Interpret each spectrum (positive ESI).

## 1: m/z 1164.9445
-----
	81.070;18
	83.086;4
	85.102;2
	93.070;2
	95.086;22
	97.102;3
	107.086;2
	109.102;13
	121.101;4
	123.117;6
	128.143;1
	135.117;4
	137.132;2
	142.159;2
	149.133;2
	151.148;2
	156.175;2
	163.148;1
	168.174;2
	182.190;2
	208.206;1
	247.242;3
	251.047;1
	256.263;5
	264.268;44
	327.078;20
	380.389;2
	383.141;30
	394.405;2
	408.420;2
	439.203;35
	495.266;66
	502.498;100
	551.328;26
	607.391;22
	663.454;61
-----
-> Low-mass fragments fit 123.117 C9H15+, 109.102 C8H13+, 95.086 C7H11+, 81.070 C6H9+. CE 30.

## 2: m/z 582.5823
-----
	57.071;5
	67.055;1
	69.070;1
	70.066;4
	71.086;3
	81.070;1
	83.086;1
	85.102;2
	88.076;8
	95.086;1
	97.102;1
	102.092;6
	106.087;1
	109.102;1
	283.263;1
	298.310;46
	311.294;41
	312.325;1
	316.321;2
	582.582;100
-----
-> Ion formula C37H76NO3+; adduct and structure open. CE 30.

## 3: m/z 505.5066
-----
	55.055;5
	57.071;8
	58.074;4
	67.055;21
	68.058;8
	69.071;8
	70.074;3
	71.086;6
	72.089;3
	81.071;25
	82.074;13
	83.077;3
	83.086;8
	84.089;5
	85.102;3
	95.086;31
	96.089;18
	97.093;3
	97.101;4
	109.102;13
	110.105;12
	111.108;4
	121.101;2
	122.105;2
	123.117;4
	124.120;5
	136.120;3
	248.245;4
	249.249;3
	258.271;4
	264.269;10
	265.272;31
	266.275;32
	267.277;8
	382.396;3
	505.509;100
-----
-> Low-mass fragments fit 123.117 C9H15+, 121.101 C9H13+, 109.102 C8H13+, 97.101 C7H13+, 95.086 C7H11+, 85.102 C6H13+, 83.086 C6H11+, 81.071 C6H9+, 71.086 C5H11+, 69.071 C5H9+, 67.055 C5H7+, 55.055 C4H7+. CE 30.

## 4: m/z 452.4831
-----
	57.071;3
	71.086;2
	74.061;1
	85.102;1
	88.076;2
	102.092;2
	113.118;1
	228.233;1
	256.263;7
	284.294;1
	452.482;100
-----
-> C30H62NO+; most likely C30H61NO as [M+H]+. No structure assigned. Class: Fatty Acyls. Confidence 1.00. CE 30.
Structure candidates for C30H61NO [M+H]+, most likely first: N-tetradecylhexadecanamide, CCCCCCCCCCCCCCCC(=O)NCCCCCCCCCCCCCC, p=0.49 | N-dodecyloctadecanamide, CCCCCCCCCCCCCCCCCC(=O)NCCCCCCCCCCCC, p=0.14 | N-hexadecyltetradecanamide, CCCCCCCCCCCCCCCCNC(=O)CCCCCCCCCCCCC, p=0.05 | none of these, p=0.32
Annotated peaks: 57.071 C4H9+ | 71.086 C5H11+ | 74.061 C3H8NO+ | 85.102 C6H13+ | 88.076 C4H10NO+ | 102.092 C5H12NO+ | 228.233 C14H30NO+ | 452.482 C30H62NO+ (precursor)

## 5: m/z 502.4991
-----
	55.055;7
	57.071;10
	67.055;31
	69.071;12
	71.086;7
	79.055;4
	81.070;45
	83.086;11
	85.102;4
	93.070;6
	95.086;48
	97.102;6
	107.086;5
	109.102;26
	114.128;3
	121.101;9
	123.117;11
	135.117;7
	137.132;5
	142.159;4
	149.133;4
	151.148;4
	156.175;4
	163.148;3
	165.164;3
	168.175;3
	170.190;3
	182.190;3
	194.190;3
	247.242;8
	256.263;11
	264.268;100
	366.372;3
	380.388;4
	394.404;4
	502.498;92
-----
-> Best ion formula, uncertain: C34H64NO+. Confidence 0.56. CE 30.
Structure candidates for C34H63NO [M+H]+, most likely first: CCC=CCC=CCC=CCCCCCCCCNC(=O)CCCCCCCCCCCCCCC (in silico), p=0.20 | none of these, p=0.80
Annotated peaks: 55.055 C4H7+ | 57.071 C4H9+ | 67.055 C5H7+ | 69.071 C5H9+ | 71.086 C5H11+ | 79.055 C6H7+ | 81.070 C6H9+ | 83.086 C6H11+ | 85.102 C6H13+ | 93.070 C7H9+ | 95.086 C7H11+ | 97.102 C7H13+ | 107.086 C8H11+ | 109.102 C8H13+ | 121.101 C9H13+ | 123.117 C9H15+ | 135.117 C10H15+ | 137.132 C10H17+ | 142.159 C9H20N+ | 149.133 C11H17+ | 247.242 C18H31+ | 256.263 C16H34NO+ | 502.498 C34H64NO+ (precursor)

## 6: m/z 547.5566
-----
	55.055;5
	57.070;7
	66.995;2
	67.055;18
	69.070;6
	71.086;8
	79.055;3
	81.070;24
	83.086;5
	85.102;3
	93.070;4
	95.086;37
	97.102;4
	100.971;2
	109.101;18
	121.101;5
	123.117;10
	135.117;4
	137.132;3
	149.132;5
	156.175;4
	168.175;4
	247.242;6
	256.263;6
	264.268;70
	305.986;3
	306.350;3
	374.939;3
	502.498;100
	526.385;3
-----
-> Low-mass fragments fit 123.117 C9H15+, 109.101 C8H13+, 95.086 C7H11+, 83.086 C6H11+, 81.070 C6H9+, 71.086 C5H11+, 69.070 C5H9+, 67.055 C5H7+, 57.070 C4H9+. CE 30.

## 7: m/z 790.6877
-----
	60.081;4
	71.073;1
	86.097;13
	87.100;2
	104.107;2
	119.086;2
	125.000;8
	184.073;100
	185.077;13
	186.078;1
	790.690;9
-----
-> [M+H]+ of SM 40:0;O2, C45H93N2O6P. What was isolated is the M+1 isotope of that ion. Confidence 0.90. CE 30.

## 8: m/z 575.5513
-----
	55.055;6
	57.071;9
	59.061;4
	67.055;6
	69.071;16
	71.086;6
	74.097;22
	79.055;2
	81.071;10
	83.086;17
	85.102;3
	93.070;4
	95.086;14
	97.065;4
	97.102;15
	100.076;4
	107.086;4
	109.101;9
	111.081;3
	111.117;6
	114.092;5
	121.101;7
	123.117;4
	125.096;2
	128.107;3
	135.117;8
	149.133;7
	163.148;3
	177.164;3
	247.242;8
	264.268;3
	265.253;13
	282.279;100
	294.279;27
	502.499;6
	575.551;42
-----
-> Ion formula C37H71N2O2+; adduct and structure open. CE 30.

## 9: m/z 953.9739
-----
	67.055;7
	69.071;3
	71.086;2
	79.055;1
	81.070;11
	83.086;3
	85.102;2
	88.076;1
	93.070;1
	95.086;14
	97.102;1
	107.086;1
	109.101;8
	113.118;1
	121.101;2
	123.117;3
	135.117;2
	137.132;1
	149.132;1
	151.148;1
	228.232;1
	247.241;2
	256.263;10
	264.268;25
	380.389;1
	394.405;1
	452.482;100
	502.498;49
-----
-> Low-mass fragments fit 109.101 C8H13+, 95.086 C7H11+, 81.070 C6H9+, 67.055 C5H7+. CE 30.

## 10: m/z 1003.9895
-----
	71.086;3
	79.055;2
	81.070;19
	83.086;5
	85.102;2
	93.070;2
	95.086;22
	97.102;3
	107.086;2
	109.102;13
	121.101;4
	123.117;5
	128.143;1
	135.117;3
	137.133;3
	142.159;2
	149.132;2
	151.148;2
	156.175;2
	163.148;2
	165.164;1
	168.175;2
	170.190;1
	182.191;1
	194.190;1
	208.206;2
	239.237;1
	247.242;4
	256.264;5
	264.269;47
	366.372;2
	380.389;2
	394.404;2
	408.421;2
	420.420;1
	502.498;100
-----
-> Possibly a dimer of the ion at 502.498. Low-mass fragments fit 123.117 C9H15+, 109.102 C8H13+, 95.086 C7H11+, 81.070 C6H9+. CE 30.

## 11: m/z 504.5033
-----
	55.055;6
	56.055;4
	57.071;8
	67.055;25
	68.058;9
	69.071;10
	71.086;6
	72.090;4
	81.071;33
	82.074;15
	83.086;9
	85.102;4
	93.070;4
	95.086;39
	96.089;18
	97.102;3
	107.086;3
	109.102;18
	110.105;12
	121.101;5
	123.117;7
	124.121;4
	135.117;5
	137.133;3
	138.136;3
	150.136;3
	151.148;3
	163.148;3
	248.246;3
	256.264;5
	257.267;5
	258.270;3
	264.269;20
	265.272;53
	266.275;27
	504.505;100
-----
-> Low-mass fragments fit 151.148 C11H19+, 137.133 C10H17+, 135.117 C10H15+, 123.117 C9H15+, 121.101 C9H13+, 109.102 C8H13+, 107.086 C8H11+, 97.102 C7H13+, 95.086 C7H11+, 93.070 C7H9+, 85.102 C6H13+, 83.086 C6H11+, 81.071 C6H9+, 71.086 C5H11+, 69.071 C5H9+, 67.055 C5H7+, 57.071 C4H9+. CE 30.

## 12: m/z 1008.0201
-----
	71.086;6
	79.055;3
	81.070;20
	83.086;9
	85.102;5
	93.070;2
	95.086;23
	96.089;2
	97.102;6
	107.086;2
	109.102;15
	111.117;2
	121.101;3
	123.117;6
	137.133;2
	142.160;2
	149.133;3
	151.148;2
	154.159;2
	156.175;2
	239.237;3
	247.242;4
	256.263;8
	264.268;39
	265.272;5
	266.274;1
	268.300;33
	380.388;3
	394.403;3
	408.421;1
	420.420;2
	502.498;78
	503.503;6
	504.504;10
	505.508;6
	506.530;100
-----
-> Low-mass fragments fit 123.117 C9H15+, 109.102 C8H13+, 97.102 C7H13+, 95.086 C7H11+, 83.086 C6H11+, 81.070 C6H9+, 71.086 C5H11+. CE 30.

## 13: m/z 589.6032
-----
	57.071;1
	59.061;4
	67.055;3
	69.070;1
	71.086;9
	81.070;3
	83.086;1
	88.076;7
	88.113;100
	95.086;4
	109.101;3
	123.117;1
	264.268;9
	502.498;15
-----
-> Candidate ion formulas, none certain: C39H77N2O+ (81% of fragment height). If right, neutral C39H76N2O, [M+H]+. If C39H77N2O+: fragments: 95.086 C7H11+, 88.113 C5H14N+, 88.076 C4H10NO+, 71.086 C5H11+. CE 30.

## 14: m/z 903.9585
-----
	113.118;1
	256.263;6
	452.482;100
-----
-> Ion formula C60H123N2O2+; adduct and structure open. Another ion of the same compound would help confirm this. CE 30.

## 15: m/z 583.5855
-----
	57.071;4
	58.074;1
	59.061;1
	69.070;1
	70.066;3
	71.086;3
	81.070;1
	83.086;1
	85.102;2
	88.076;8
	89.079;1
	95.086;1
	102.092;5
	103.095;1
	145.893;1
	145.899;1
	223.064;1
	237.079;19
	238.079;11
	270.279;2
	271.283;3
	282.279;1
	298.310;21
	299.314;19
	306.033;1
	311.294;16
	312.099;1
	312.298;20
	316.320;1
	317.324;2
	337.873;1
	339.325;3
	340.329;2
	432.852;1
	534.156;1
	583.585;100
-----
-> Ion formula C37H76NO3+; adduct and structure open. What was isolated is the M+1 isotope of that ion. CE 30.

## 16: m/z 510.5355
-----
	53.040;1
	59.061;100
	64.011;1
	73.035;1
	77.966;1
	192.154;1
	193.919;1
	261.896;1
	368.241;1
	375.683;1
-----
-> Candidate ion formulas, none certain: C32H68N3O+ (51% of fragment height). Low-mass fragments fit 59.061 C2H7N2+. CE 30.
